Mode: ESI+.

{"spectrumId": "F1", "precursor": 655.5714, "msms": [[165.0918, 16, "C10H13O2+"], [184.0772, 1], [226.1802, 2], [266.3145, 1], [427.3487, 4], [655.5695, 100, "C43H75O4+ (precursor)"]]}
Interpretation: Ion formula probably C43H75O4+. This scan alone may not settle the call. RT = 7.8 min

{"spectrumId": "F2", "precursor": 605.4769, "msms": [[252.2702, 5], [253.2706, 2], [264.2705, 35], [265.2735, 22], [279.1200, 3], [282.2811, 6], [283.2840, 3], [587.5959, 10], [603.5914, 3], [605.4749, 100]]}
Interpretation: Composition C35H66NaO6+; not identified further. Another ion of the same compound would help confirm this. RT = 7.9 min

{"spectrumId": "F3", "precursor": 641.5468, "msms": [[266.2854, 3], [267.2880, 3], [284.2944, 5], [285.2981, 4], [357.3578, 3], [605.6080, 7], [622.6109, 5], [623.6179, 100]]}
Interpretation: Composition C37H73N2O6+; not identified further. Another ion of the same compound would help confirm this. RT = 7.9 min

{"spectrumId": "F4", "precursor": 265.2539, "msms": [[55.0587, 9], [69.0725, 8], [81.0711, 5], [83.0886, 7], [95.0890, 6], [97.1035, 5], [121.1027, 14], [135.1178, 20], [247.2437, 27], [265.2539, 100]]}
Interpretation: Composition C18H33O+; not identified further. Possibly formed in the source. RT = 8.0 min

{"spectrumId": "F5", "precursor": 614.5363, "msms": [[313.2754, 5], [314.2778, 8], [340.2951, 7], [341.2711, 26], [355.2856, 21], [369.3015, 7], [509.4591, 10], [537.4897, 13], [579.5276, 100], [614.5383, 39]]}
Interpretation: Composition C36H72NO6+; not identified further. RT = 8.0 min

{"spectrumId": "F6", "precursor": 624.6298, "msms": [[266.2846, 5, "C18H36N+"], [284.2958, 9, "C18H38NO+"], [325.2736, 17, "C20H37O3+"], [339.2919, 20, "C21H39O3+"], [340.3570, 9, "C22H46NO+"], [342.2994, 7], [589.5201, 41], [606.5496, 21], [606.6184, 100, "C40H80NO2+ loss of H2O"], [624.6293, 74, "C40H82NO3+ (precursor)"]]}
Interpretation: C40H82NO3+; most likely C40H81NO3 as [M+H]+. No structure assigned. RT = 8.1 min

{"spectrumId": "F7", "precursor": 824.6183, "msms": [[184.0733, 8, "C5H15NO4P+"], [264.2698, 22, "C18H34N+"], [495.4441, 18, "C31H59O4+"], [544.4098, 8], [626.6268, 16, "C43H80NO+"], [641.6029, 8, "C40H82O3P+"], [644.6341, 48, "C43H82NO2+"], [683.5984, 68, "C45H79O4+"], [765.5928, 16], [806.6884, 100]]}
Interpretation: Ion formula probably C47H87NO8P+. RT = 8.1 min

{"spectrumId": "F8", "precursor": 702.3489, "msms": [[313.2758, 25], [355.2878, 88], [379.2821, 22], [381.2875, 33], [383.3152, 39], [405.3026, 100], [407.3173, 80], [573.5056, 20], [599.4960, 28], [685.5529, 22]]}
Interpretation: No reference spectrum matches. No confident formula. RT = 8.2 min

{"spectrumId": "F9", "precursor": 726.6293, "msms": [[313.2739, 4], [339.2888, 5, "C21H39O3+"], [381.3004, 3], [409.3298, 15], [435.3479, 5], [453.3559, 6], [577.5197, 100, "C37H69O4+"], [726.6271, 61, "C43H84NO7+ (precursor)"]]}
Interpretation: Ion formula probably C43H84NO7+. RT = 8.3 min

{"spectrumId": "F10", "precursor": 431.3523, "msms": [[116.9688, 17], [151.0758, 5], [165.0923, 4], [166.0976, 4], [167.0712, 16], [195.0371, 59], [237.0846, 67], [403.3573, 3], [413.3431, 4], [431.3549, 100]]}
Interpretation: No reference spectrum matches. No confident formula. Fragments with one fitting formula: 167.0712 C9H11O3+, 166.0976 C8H12N3O+. RT = 8.4 min

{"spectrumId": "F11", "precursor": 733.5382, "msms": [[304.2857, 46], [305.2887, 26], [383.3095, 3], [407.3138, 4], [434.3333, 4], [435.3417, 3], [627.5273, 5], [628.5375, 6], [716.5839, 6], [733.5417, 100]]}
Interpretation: Ion formula probably C45H74NaO6+. Another ion of the same compound would help confirm this. RT = 8.4 min

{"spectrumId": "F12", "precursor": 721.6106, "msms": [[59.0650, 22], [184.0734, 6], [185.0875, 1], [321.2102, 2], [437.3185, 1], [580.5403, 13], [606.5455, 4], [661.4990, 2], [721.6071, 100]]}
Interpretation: Composition C43H81N2O6+; not identified further. Another ion of the same compound would help confirm this. RT = 8.5 min

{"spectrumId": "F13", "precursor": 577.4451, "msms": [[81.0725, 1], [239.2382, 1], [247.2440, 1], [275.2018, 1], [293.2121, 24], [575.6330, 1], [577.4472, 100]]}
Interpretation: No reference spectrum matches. Tentative formulas, best first: C35H61O6+ (score 0.12, explains 72%). RT = 8.6 min

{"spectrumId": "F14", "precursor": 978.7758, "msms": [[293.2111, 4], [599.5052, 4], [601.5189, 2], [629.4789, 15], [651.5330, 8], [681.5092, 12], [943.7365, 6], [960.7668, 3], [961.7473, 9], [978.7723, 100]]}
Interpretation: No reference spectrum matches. No confident formula. Precursor loses NH3 to 961.7473, H2O to 960.7668, H2O + NH3 to 943.7365. RT = 8.7 min

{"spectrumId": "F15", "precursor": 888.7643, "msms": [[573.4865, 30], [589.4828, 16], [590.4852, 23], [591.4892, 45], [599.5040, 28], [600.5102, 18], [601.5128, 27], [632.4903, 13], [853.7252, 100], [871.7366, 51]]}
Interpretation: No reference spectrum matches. No confident formula. Precursor loses NH3 to 871.7366, H2O + NH3 to 853.7252. RT = 8.8 min

{"spectrumId": "F16", "precursor": 911.7354, "msms": [[293.2125, 6, "C18H29O3+"], [577.5184, 1], [601.5206, 18, "C39H69O4+"], [627.4727, 1], [629.4791, 32, "C39H65O6+"], [631.4944, 23, "C39H67O6+"], [655.4906, 1], [893.7255, 13, "C57H97O7+ loss of H2O"], [908.8323, 1], [911.7345, 100, "C57H99O8+ (precursor)"]]}
Interpretation: Ion formula probably C57H99O8+. RT = 8.8 min

{"spectrumId": "F17", "precursor": 912.7633, "msms": [[597.4875, 18, "C39H65O4+"], [599.5038, 57, "C39H67O4+"], [601.5179, 8, "C39H69O4+"], [614.4872, 7], [615.4985, 63, "C39H67O5+"], [630.4826, 10], [632.4955, 6], [877.7283, 100, "C57H97O6+ loss of H2O + NH3"], [894.7308, 13, "C57H98O7+•"], [895.7307, 19]]}
Interpretation: Ion formula probably C57H102NO7+. RT = 8.9 min

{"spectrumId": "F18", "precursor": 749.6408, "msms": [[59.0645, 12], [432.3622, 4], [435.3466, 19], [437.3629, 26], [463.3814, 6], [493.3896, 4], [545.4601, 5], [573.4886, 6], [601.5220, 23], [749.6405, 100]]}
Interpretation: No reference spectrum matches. Tentative formulas, best first: C45H85N2O6+ (score 0.10, explains 75%). RT = 8.9 min

{"spectrumId": "F19", "precursor": 691.5895, "msms": [[263.2361, 5], [407.3159, 22, "C25H43O4+"], [409.3322, 10, "C25H45O4+"], [411.3478, 36, "C25H47O4+"], [529.4962, 4], [603.5379, 35, "C39H71O4+ loss of C4H8O2"], [631.1965, 4], [673.5745, 16], [689.3958, 4], [691.5868, 100, "C43H79O6+ (precursor)"]]}
Interpretation: C43H79O6+; most likely C43H78O6 as [M+H]+. No structure assigned. Class: Glycerolipids. RT = 9.0 min

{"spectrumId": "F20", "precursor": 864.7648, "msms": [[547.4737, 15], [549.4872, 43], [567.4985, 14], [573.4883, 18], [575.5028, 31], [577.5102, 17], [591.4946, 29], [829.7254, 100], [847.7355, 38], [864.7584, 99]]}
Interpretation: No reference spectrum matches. No confident formula. Precursor loses NH3 to 847.7355, H2O + NH3 to 829.7254. RT = 9.0 min

{"spectrumId": "F21", "precursor": 751.6581, "msms": [[263.2388, 17, "C18H31O+"], [437.3629, 38, "C27H49O4+"], [439.3790, 84, "C27H51O4+"], [463.3785, 88, "C29H51O4+"], [491.4104, 59, "C31H55O4+"], [519.4434, 54, "C33H59O4+"], [547.4729, 71, "C35H63O4+"], [575.5036, 100], [603.5336, 23], [751.6561, 58, "C45H87N2O6+ (precursor)"]]}
Interpretation: Ion formula probably C45H87N2O6+. Another ion of the same compound would help confirm this. RT = 9.2 min

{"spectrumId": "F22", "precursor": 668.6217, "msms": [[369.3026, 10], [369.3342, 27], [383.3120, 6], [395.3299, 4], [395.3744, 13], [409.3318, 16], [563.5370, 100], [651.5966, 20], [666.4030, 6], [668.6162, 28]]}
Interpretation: Composition C41H82NO5+; not identified further. This scan alone may not settle the call. RT = 9.4 min

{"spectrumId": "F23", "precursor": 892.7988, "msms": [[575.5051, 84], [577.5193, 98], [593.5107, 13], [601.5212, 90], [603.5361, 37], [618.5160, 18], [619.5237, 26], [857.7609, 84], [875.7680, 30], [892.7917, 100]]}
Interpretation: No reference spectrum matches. No confident formula. Precursor loses H2O + NH3 to 857.7609. RT = 9.4 min

{"spectrumId": "F24", "precursor": 902.7864, "msms": [[589.5209, 12, "C38H69O4+"], [601.5203, 14, "C39H69O4+"], [602.5224, 8], [603.5323, 34], [604.5406, 6], [605.5144, 19, "C38H69O5+"], [615.4996, 14, "C39H67O5+"], [884.7816, 7], [885.7555, 16, "C56H101O7+ loss of NH3"], [902.7869, 100, "C56H104NO7+ (precursor)"]]}
Interpretation: Ion formula probably C56H104NO7+. RT = 9.5 min

{"spectrumId": "F25", "precursor": 781.6329, "msms": [[465.3951, 21], [467.4097, 31], [491.4085, 23], [493.4265, 7], [519.4388, 29, "C31H60NaO4+"], [521.4525, 5], [547.4696, 34, "C33H64NaO4+"], [575.5026, 26], [603.5373, 11, "C39H71O4+"], [781.6318, 100, "C48H86NaO6+ (precursor)"]]}
Interpretation: C48H86NaO6+; most likely C48H86O6 as [M+Na]+. No structure assigned. Class: Glycerolipids. RT = 9.5 min

{"spectrumId": "F26", "precursor": 938.7850, "msms": [[575.5083, 7], [601.5200, 11], [603.5314, 4, "C37H72NaO4+"], [617.5114, 4, "C37H70NaO5+"], [639.4980, 4, "C39H68NaO5+"], [641.5145, 5], [665.5175, 6], [920.7340, 7], [921.7524, 23, "C57H102NaO7+ loss of NH3"], [938.7737, 100, "C57H105NNaO7+ (precursor)"]]}
Interpretation: Ion formula probably C57H105NNaO7+. Another ion of the same compound would help confirm this. RT = 9.5 min

{"spectrumId": "F27", "precursor": 894.8101, "msms": [[575.5021, 9], [577.5199, 100, "C37H69O4+"], [579.5299, 8], [597.4813, 4], [599.4940, 7], [603.5352, 51], [605.5469, 7], [621.5375, 7], [859.7742, 19, "C55H103O6+ loss of H2O + NH3"], [877.7853, 16, "C55H105O7+ loss of NH3"]]}
Interpretation: Ion formula probably C55H108NO7+. RT = 9.6 min

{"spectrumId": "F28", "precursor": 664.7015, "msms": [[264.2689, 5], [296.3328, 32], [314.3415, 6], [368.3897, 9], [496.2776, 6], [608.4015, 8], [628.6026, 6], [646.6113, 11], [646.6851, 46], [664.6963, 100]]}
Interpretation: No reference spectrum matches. Tentative formulas, best first: C44H90NO2+ (score 0.37, explains 43%). RT = 9.6 min

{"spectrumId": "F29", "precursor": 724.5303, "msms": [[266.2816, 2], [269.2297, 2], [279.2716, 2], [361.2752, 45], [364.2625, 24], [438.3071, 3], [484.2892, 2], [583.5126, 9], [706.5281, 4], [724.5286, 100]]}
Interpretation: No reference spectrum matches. No confident formula. Precursor loses C2H8NO4P to 583.5126. RT = 9.7 min

{"spectrumId": "F30", "precursor": 899.7723, "msms": [[277.2175, 8, "C18H29O2+"], [600.5054, 5], [601.5204, 5, "C39H69O4+"], [602.5214, 9], [603.5331, 8], [605.5516, 15, "C39H73O4+"], [615.4976, 34, "C39H67O5+"], [617.5134, 26, "C39H69O5+"], [882.7672, 5, "C57H102O6+•"], [899.7690, 100, "C57H103O7+ (precursor)"]]}
Interpretation: Ion formula probably C57H103O7+. RT = 9.8 min

{"spectrumId": "F31", "precursor": 809.6653, "msms": [[183.1744, 10, "C12H23O+"], [493.4245, 65], [495.4393, 78, "C29H60NaO4+"], [519.4398, 69], [521.4568, 29], [547.4706, 70], [549.4839, 14, "C30H65N2O6+"], [575.5035, 78], [603.5317, 72], [809.6591, 100, "C45H90N2NaO8+ (precursor)"]]}
Interpretation: Ion formula probably C45H90N2NaO8+. Another ion of the same compound would help confirm this. RT = 9.8 min

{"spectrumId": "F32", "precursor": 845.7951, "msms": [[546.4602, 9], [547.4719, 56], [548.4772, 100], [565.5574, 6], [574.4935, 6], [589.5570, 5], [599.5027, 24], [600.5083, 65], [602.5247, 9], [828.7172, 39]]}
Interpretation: Ion formula probably C55H105O5+. This scan alone may not settle the call. RT = 11.0 min

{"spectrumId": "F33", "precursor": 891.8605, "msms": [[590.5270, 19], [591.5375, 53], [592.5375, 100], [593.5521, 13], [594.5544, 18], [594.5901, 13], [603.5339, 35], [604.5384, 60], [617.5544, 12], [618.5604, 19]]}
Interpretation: Ion formula probably C57H112NO5+. The selected precursor is its M+1 isotope peak. RT = 11.2 min

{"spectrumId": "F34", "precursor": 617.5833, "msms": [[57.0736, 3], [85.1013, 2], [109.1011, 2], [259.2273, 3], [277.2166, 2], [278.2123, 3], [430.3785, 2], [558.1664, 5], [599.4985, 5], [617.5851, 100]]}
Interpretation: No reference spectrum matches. No confident formula. Fragments with one fitting formula: 109.1011 C8H13+, 85.1013 C6H13+. RT = 11.3 min

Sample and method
Species named by the depositors: Homo sapiens/Rattus norvegicus
Run details: method: QTOF positive mode
Title: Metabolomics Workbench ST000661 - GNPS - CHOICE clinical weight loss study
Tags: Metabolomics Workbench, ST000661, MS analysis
